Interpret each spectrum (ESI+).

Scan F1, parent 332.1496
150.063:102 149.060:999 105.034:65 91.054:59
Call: [M+NH4]+ of C18H18O5; probably Diethylene glycol dibenzoate, O=C(OCCOCCOC(=O)c1ccccc1)c1ccccc1 or a near isomer. Class: Benzene and substituted derivatives. Estimated probability 0.89. Retention time: 4.9 min.
Ranked candidates for C18H18O5 [M+NH4]+: Diethylene glycol dibenzoate, O=C(OCCOCCOC(=O)c1ccccc1)c1ccccc1: 0.49; not listed: 0.51
Assigned peaks: 91.054 C7H7+; 105.034 C7H5O+; 149.060 C9H9O2+

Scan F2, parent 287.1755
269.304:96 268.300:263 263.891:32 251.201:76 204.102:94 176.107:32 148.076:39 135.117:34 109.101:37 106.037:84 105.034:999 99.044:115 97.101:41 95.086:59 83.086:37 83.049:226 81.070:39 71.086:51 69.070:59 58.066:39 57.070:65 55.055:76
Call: Tentative composition C17H23N2O2+. Estimated probability 0.60. Retention time: 5.0 min.
Assigned peaks: 55.055 C4H7+; 57.070 C4H9+; 69.070 C5H9+; 71.086 C5H11+; 83.049 C5H7O+; 95.086 C7H11+; 97.101 C7H13+; 99.044 C5H7O2+; 105.034 C7H5O+; 204.102 C12H14NO2+ loss of C5H9N

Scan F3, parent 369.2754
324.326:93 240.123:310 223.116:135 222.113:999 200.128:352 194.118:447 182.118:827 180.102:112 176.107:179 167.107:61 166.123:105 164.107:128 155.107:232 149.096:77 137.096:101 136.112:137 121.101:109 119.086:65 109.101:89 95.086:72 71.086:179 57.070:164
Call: Tentative composition C20H37N2O4+. Estimated probability 0.54. Retention time: 5.4 min.
Assigned peaks: 57.070 C4H9+; 71.086 C5H11+; 95.086 C7H11+; 109.101 C8H13+; 119.086 C9H11+; 121.101 C9H13+; 136.112 C9H14N+; 137.096 C9H13O+; 149.096 C10H13O+; 155.107 C9H15O2+; 164.107 C10H14NO+; 166.123 C10H16NO+; 167.107 C10H15O2+; 176.107 C11H14NO+; 180.102 C10H14NO2+; 182.118 C10H16NO2+; 194.118 C11H16NO2+; 200.128 C10H18NO3+; 240.123 C12H18NO4+

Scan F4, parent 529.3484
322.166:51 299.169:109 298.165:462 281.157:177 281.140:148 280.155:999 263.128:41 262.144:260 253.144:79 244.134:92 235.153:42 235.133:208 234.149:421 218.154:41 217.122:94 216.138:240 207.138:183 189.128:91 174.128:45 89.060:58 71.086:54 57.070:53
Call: Likely formula C27H45NO8 ([M+NH4]+, ion C27H49N2O8+). Estimated probability 0.89. Retention time: 5.4 min.
Assigned peaks: 57.070 C4H9+; 71.086 C5H11+; 174.128 C12H16N+; 189.128 C13H17O+; 207.138 C13H19O2+; 216.138 C14H18NO+; 217.122 C14H17O2+; 218.154 C14H20NO+; 234.149 C14H20NO2+; 235.133 C14H19O3+; 244.134 C15H18NO2+; 253.144 C14H21O4+; 262.144 C15H20NO3+; 263.128 C15H19O4+; 280.155 C15H22NO4+; 298.165 C15H24NO5+

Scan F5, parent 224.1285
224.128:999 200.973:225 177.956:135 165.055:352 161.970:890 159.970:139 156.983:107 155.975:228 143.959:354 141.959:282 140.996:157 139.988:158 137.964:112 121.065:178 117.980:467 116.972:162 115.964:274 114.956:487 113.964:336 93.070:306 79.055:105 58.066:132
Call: Composition C12H18NO3+; not identified further. This scan alone may not settle the call. Much of the strong signal is not assigned to this ion. Retention time: 5.4 min.

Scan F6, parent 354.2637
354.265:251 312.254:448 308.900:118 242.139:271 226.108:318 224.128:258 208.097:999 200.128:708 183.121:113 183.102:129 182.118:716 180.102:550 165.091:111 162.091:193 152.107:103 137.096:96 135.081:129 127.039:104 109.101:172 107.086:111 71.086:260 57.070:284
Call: Likely formula C20H35NO4 ([M+H]+, ion C20H36NO4+). Estimated probability 0.75. Retention time: 5.1 min.
Assigned peaks: 57.070 C4H9+; 71.086 C5H11+; 107.086 C8H11+; 109.101 C8H13+; 127.039 C6H7O3+; 135.081 C9H11O+; 137.096 C9H13O+; 152.107 C9H14NO+; 162.091 C10H12NO+; 165.091 C10H13O2+; 180.102 C10H14NO2+; 182.118 C10H16NO2+; 183.102 C10H15O3+; 200.128 C10H18NO3+; 224.128 C12H18NO3+; 226.108 C11H16NO4+; 242.139 C12H20NO4+; 312.254 C18H34NO3+ loss of C2H2O; 354.265 C20H36NO4+ (precursor)

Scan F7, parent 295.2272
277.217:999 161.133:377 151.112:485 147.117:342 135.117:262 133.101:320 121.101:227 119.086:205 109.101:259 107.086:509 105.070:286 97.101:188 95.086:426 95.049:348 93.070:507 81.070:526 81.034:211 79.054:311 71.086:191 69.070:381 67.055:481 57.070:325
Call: Likely formula C18H30O3 ([M+H]+, ion C18H31O3+). Estimated probability 0.98. Retention time: 5.4 min.
Assigned peaks: 57.070 C4H9+; 67.055 C5H7+; 69.070 C5H9+; 71.086 C5H11+; 79.054 C6H7+; 81.034 C5H5O+; 81.070 C6H9+; 93.070 C7H9+; 95.049 C6H7O+; 95.086 C7H11+; 97.101 C7H13+; 105.070 C8H9+; 107.086 C8H11+; 109.101 C8H13+; 119.086 C9H11+; 121.101 C9H13+; 133.101 C10H13+; 135.117 C10H15+; 147.117 C11H15+; 151.112 C10H15O+; 161.133 C12H17+; 277.217 C18H29O2+ loss of H2O

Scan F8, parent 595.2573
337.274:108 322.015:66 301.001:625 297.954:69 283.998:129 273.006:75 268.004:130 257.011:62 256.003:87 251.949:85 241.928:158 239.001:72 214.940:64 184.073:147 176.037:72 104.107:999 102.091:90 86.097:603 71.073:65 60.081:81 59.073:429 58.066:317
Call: Fragments with one fitting formula: 104.107 C5H14NO+, 102.091 C5H12NO+, 86.097 C5H12N+, 60.081 C3H10N+, 58.066 C3H8N+. Formula: undetermined. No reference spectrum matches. Retention time: 5.1 min.

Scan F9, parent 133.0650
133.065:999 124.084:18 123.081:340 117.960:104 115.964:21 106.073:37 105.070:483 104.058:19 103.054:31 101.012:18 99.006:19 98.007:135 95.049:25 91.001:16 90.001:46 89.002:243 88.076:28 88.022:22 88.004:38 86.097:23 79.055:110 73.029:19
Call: Likely formula C9H10O2 ([M+H-H2O]+, ion C9H9O+). Class: Benzene and substituted derivatives. This scan alone may not settle the call. Estimated probability 0.92. Retention time: 5.2 min.
Ranked candidates for C9H10O2 [M+H-H2O]+: 3,5-dimethylbenzoic acid, Cc1cc(C)cc(C(=O)O)c1: 0.33; 4-ethylbenzoic-acid, CCc1ccc(C(=O)O)cc1: 0.10; 3,4-Dimethylbenzoic acid, Cc1ccc(C(=O)O)cc1C: 0.10; not listed: 0.47
Assigned peaks: 79.055 C6H7+ loss of C3H2O; 95.049 C6H7O+ loss of C3H2; 103.054 C8H7+ loss of CH2O; 105.070 C8H9+ loss of CO; 133.065 C9H9O+ (precursor)

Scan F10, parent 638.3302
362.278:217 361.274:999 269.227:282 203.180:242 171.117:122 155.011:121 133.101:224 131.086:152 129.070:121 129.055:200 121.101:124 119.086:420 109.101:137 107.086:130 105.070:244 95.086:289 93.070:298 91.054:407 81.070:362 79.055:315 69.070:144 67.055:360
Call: Probably LPI 20:4, C29H49O12P, as [M+NH4]+. Estimated probability 0.85. Retention time: 5.1 min.
Assigned peaks: 67.055 C5H7+; 69.070 C5H9+; 79.055 C6H7+; 81.070 C6H9+; 91.054 C7H7+; 93.070 C7H9+; 95.086 C7H11+; 105.070 C8H9+; 107.086 C8H11+; 109.101 C8H13+; 119.086 C9H11+; 121.101 C9H13+; 129.055 C6H9O3+; 129.070 C10H9+; 131.086 C10H11+; 133.101 C10H13+; 155.011 C3H8O5P+; 171.117 C13H15+; 203.180 C15H23+; 269.227 C20H29+; 361.274 C23H37O3+

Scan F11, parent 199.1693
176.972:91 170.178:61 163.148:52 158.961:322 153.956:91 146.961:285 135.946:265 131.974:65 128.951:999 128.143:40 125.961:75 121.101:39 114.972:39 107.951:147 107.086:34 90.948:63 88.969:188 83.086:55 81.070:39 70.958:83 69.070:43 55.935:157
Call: Likely formula C12H22O2 ([M+H]+, ion C12H23O2+). Much of the strong signal is not assigned to this ion. Retention time: 5.0 min.

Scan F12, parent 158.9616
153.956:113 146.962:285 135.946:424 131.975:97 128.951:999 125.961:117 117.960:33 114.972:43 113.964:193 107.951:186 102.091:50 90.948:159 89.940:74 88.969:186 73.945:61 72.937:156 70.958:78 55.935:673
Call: Likely inorganic or metal-containing ion. Estimated probability 0.80. Retention time: 5.3 min.

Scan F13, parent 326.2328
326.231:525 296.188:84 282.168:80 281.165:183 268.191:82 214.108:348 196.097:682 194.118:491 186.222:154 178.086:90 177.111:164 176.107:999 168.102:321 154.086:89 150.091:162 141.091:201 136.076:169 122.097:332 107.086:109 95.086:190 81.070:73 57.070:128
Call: Likely formula C18H31NO4 ([M+H]+, ion C18H32NO4+). Estimated probability 0.82. Retention time: 5.1 min.
Assigned peaks: 57.070 C4H9+; 81.070 C6H9+; 95.086 C7H11+; 107.086 C8H11+; 122.097 C8H12N+; 136.076 C8H10NO+; 141.091 C8H13O2+; 150.091 C9H12NO+; 154.086 C8H12NO2+; 168.102 C9H14NO2+; 176.107 C11H14NO+; 178.086 C10H12NO2+; 186.222 C12H28N+; 194.118 C11H16NO2+; 196.097 C10H14NO3+; 214.108 C10H16NO4+; 268.191 C15H26NO3+ loss of C3H6O; 326.231 C18H32NO4+ (precursor)

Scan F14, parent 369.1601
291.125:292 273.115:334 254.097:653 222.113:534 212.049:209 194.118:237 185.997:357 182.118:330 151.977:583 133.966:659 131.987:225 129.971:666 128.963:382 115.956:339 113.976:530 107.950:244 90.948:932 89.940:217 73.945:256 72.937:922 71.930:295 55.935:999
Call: Likely iron adduct ion: FeC17H31NO4+. Estimated probability 0.77. Retention time: 5.0 min.

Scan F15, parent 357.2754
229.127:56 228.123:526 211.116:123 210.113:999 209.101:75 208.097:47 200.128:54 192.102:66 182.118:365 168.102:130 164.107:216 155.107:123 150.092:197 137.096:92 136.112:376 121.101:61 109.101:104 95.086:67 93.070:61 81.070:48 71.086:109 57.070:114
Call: Likely formula C19H33NO4 ([M+NH4]+, ion C19H37N2O4+). Estimated probability 0.96. Retention time: 5.3 min.
Assigned peaks: 57.070 C4H9+; 71.086 C5H11+; 81.070 C6H9+; 93.070 C7H9+; 95.086 C7H11+; 109.101 C8H13+; 121.101 C9H13+; 136.112 C9H14N+; 137.096 C9H13O+; 150.092 C9H12NO+; 155.107 C9H15O2+; 164.107 C10H14NO+; 168.102 C9H14NO2+; 182.118 C10H16NO2+; 192.102 C11H14NO2+; 200.128 C10H18NO3+; 228.123 C11H18NO4+

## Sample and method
Organism: Mus musculus
Instrument: Q Exactive
Preparation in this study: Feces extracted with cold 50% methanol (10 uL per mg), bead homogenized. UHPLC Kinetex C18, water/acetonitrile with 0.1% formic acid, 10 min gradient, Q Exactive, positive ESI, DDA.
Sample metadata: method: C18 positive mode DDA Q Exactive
Data set: Maternal Infant Mouse Antibiotics
